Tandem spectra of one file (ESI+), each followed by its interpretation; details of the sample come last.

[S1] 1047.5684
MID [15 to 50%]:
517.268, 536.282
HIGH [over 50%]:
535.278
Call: Ion formula probably C58H80N4NaO12+. Some main peaks are unassigned, so the spectrum may be mixed. Retention time: 6.3 min.

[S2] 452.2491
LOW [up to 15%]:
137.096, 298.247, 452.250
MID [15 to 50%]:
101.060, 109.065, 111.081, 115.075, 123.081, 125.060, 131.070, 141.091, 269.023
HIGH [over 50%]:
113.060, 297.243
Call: Ion formula probably C20H38NO10+. Confidence 0.51. Retention time: 6.6 min.
Peaks:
  101.060 C5H9O2+
  109.065 C7H9O+
  111.081 C7H11O+
  113.060 C6H9O2+
  115.075 C6H11O2+
  123.081 C8H11O+
  125.060 C7H9O2+
  131.070 C6H11O3+
  137.096 C9H13O+
  141.091 C8H13O2+
  297.243 C18H33O3+
  452.250 C20H38NO10+ precursor

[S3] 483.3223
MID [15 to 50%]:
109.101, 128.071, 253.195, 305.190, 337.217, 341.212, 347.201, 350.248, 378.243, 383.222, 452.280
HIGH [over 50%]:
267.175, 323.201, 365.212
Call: Neutral losses: CH5N to 452.280. Tentative formulas, best first: C29H43N2O4+, score 0.90. Top candidate: [M+H]+ of C29H42N2O4. If C29H43N2O4+: peaks explained: 452.280 C28H38NO4+, 383.222 C24H31O4+, 378.243 C25H32NO2+, 365.212 C24H29O3+, 350.248 C24H32NO+, 341.212 C22H29O3+, 337.217 C23H29O2+, 323.201 C22H27O2+, 305.190 C22H25O+, 267.175 C19H23O+, 253.195 C19H25+, 128.071 C6H10NO2+, 109.101 C8H13+. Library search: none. Retention time: 6.5 min.

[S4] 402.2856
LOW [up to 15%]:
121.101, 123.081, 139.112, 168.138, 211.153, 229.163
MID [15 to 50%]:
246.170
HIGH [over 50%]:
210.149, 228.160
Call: Ion C21H40NO6+, likely [M+H]+ of C21H39NO6; structure open. Confidence 0.86. Retention time: 7.0 min.
Peaks:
  121.101 C9H13+
  123.081 C8H11O+
  139.112 C9H15O+
  168.138 C10H18NO+
  210.149 C12H20NO2+
  228.160 C12H22NO3+
  246.170 C12H24NO4+

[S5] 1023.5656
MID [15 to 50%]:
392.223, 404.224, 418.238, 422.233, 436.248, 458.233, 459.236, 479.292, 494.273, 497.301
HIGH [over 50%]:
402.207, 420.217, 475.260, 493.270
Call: Formula: undetermined. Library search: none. Retention time: 6.7 min.

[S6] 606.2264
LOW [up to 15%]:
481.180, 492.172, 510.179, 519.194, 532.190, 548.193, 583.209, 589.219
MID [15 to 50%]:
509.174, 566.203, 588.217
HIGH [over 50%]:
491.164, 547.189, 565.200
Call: Neutral losses: H2O to 588.217. Tentative formulas, best first: C32H36N3O7S+, score 0.26. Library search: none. Retention time: 6.4 min.

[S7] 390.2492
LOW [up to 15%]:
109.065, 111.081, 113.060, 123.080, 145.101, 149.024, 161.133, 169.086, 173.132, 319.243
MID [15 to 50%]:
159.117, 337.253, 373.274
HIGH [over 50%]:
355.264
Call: Ion formula probably C19H36NO7+. This scan alone may not settle the call. Some main peaks are unassigned, so the spectrum may be mixed. Retention time: 6.1 min.

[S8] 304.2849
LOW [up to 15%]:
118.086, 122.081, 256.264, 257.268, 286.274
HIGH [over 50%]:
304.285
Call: [M+H]+ of C17H37NO3; a weak lead is N,N-bis(2-hydroxyethyl)tridecan-1-amine oxide, CCCCCCCCCCCCC[N+]([O-])(CCO)CCO or something close to it. Confidence 0.69. Retention time: 6.1 min.
Candidates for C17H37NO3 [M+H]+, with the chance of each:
  N,N-bis(2-hydroxyethyl)tridecan-1-amine oxide, CCCCCCCCCCCCC[N+]([O-])(CCO)CCO (0.69)
  not listed (0.31)
Peaks:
  118.086 C5H12NO2+
  122.081 C4H12NO3+
  256.264 C16H34NO+
  286.274 C17H36NO2+
  304.285 C17H38NO3+ precursor

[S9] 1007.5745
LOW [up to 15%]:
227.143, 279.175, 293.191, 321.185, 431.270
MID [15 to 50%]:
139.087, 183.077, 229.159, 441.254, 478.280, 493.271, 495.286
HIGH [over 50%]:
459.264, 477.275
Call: Small ions: 139.087 C7H11N2O+. Formula: undetermined. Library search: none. Retention time: 6.8 min.

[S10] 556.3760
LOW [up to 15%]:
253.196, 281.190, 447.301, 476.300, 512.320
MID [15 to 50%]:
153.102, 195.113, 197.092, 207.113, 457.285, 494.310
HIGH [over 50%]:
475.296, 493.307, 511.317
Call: Ion formula probably C32H50N3O5+. Confidence 0.53. Retention time: 7.1 min.
Peaks:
  153.102 C8H13N2O+
  195.113 C10H15N2O2+
  197.092 C9H13N2O3+
  207.113 C11H15N2O2+
  253.196 C19H25+
  281.190 C20H25O+
  447.301 C29H39N2O2+
  457.285 C30H37N2O2+
  475.296 C30H39N2O3+
  493.307 C30H41N2O4+
  511.317 C30H43N2O5+

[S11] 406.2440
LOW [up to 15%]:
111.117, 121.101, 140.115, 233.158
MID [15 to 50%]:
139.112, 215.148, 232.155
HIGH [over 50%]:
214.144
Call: Ion formula probably C19H36NO8+. This scan alone may not settle the call. Confidence 0.87. Retention time: 6.9 min.
Peaks:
  111.117 C8H15+
  121.101 C9H13+
  139.112 C9H15O+
  214.144 C11H20NO3+
  232.155 C11H22NO4+

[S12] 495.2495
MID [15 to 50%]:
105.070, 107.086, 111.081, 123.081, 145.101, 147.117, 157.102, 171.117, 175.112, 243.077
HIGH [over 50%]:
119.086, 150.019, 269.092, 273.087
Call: Ion C28H35N2O6+, likely [M+H]+ of C28H34N2O6; structure open. Confidence 0.77. Retention time: 6.1 min.
Peaks:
  105.070 C8H9+
  107.086 C8H11+
  111.081 C7H11O+
  119.086 C9H11+
  123.081 C8H11O+
  145.101 C11H13+
  147.117 C11H15+
  150.019 C7H4NO3+
  157.102 C12H13+
  171.117 C13H15+
  175.112 C12H15O+
  243.077 C13H11N2O3+
  269.092 C15H13N2O3+
  273.087 C14H13N2O4+

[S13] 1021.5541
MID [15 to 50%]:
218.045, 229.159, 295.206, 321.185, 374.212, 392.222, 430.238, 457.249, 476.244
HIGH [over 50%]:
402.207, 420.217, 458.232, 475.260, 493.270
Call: Ion formula probably C58H77N4O12+. Confidence 0.53. Retention time: 6.4 min.
Peaks:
  218.045 C11H8NO4+
  229.159 C16H21O+
  295.206 C21H27O+
  321.185 C22H25O2+
  374.212 C25H28NO2+
  392.222 C25H30NO3+
  402.207 C26H28NO3+
  420.217 C26H30NO4+
  430.238 C28H32NO3+
  458.232 C29H32NO4+
  476.244 C29H34NO5+

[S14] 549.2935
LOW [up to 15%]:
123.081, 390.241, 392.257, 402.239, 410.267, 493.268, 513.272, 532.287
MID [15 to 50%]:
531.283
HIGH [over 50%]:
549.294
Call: Ion C30H42N2NaO6+, likely [M+Na]+ of C30H42N2O6; structure open. Confidence 0.73. Retention time: 6.6 min.
Peaks:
  123.081 C8H11O+
  390.241 C24H33NNaO2+
  392.257 C24H35NNaO2+
  402.239 C25H33NNaO2+
  410.267 C24H37NNaO3+
  531.283 C30H40N2NaO5+
  549.294 C30H42N2NaO6+ precursor

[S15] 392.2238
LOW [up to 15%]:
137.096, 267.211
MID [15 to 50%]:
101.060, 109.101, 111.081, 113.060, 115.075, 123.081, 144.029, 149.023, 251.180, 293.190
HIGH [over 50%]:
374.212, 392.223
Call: Tentative formulas, best first: C25H30NO3+, score 0.69. If C25H30NO3+: fragments: 374.212 C25H28NO2+, 293.190 C21H25O+, 267.211 C20H27+, 251.180 C19H23+, 149.023 C8H5O3+, 137.096 C9H13O+, 123.081 C8H11O+, 115.075 C6H11O2+, 113.060 C6H9O2+, 111.081 C7H11O+, 109.101 C8H13+, 101.060 C5H9O2+. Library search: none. Retention time: 6.5 min.

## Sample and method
Species: Lysobacter sp. YR284
MS platform: Q Exactive
Preparation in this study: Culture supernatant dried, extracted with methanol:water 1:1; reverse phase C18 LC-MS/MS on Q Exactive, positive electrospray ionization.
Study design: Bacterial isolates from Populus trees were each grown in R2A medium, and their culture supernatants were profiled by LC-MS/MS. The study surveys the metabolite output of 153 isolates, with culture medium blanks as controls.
This injection: material: culture supernatant; strain: Lysobacter sp. YR284; method: C18 reverse phase, positive mode, Q Exactive; medium: R2A; extract: methanol-water (1:1)
Title: Populus trees 153 microbial isolates
